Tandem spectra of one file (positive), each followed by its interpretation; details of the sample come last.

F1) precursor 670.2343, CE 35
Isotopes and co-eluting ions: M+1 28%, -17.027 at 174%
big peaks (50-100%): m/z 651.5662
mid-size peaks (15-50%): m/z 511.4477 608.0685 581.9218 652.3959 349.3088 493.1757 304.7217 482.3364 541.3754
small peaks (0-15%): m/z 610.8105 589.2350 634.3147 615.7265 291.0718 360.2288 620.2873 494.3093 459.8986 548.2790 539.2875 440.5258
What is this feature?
Best ion formula, uncertain: C30H40NO16+. Much of the strong signal is not assigned to this ion. tR 2516 s.

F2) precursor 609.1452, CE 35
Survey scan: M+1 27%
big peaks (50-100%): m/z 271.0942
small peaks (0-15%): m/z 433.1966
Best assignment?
Best ion formula, uncertain: C27H29O16+. This scan alone may not settle the call. tR 2525 s.

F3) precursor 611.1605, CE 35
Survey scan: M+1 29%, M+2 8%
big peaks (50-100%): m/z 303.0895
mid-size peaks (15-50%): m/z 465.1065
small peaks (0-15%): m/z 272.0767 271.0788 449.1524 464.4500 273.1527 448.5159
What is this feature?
Ion formula C27H31O16+; adduct and structure open. This scan alone may not settle the call. tR 2530 s.

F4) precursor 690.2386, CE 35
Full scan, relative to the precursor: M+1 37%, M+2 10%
big peaks (50-100%): m/z 270.1790 [C11H25N3NaO3+] 420.2353
mid-size peaks (15-50%): m/z 558.2513 271.1401 [C11H19N4O4+] 540.2646 288.1702 [C16H22N3O2+] 402.3070 384.2426
small peaks (0-15%): m/z 421.3211 541.3665 559.4242 379.2222 457.1804 252.1753 272.1845 246.1877 403.2737 289.3328 672.3679 385.2764 475.2774 366.3500
Identity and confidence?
Best ion formula, uncertain: C33H41N5NaO6S2+. (p = 0.57). tR 2577 s.
Structure candidates for C33H41N5O6S2 [M+Na]+, most likely first: Kynostatin-272, CSCC(NC(=O)COc1cccc2cnccc12)C(=O)NC(Cc1ccccc1)C(O)C(=O)N1CSCC1C(=O)NC(C)(C)C (45%) | something else (55%)

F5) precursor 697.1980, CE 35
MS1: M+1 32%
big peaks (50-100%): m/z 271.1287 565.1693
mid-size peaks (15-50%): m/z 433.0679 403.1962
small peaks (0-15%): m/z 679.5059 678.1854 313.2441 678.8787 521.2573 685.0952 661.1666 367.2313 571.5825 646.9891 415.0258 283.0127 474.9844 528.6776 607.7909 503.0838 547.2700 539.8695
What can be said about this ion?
Best ion formula, uncertain: C31H37O18+. This scan alone may not settle the call. Much of the strong signal is not assigned to this ion. tR 2595 s.

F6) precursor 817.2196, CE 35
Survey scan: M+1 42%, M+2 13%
big peaks (50-100%): m/z 317.1012 [C17H17O6+] 479.1462 339.0485 [C18H11O7+]
mid-size peaks (15-50%): m/z 359.1492 [C20H23O6+] 799.2983 318.1458 [C18H22O5+•] 480.2313 [C32H32O4+•]
small peaks (0-15%): m/z 655.0826 800.4448 785.3069 656.2666 767.0150 641.6165 493.1472 [C27H25O9+] 320.8937 340.1674 693.5007 637.0771 461.0276 764.0053 521.2933 287.1649 [C18H23O3+]
Identity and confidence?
Best ion formula, uncertain: C38H41O20+. This scan alone may not settle the call. (p = 0.86). tR 2684 s.

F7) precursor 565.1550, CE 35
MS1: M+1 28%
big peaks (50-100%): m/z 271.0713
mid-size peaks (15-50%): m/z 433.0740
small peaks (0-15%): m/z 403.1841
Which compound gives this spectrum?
Best ion formula, uncertain: C26H29O14+. This scan alone may not settle the call. Much of the strong signal is not assigned to this ion. tR 2710 s.

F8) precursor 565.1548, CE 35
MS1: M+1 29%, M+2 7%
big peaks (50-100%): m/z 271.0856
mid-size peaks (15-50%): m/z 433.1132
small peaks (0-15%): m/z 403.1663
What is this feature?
Ion formula C26H29O14+; adduct and structure open. This scan alone may not settle the call. Much of the strong signal is not assigned to this ion. tR 2716 s.

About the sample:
Listed for the study as a whole: Petroselinum crispum, blank sample
Acquired on: LTQ-FT (Thermo Fisher Scientific)
This injection: cultivar: Paramount; tissue: shoot; organism: Petroselinum crispum; treatment: cultivation shelf grown
Data set: LC-MS analysis of parsley
Repository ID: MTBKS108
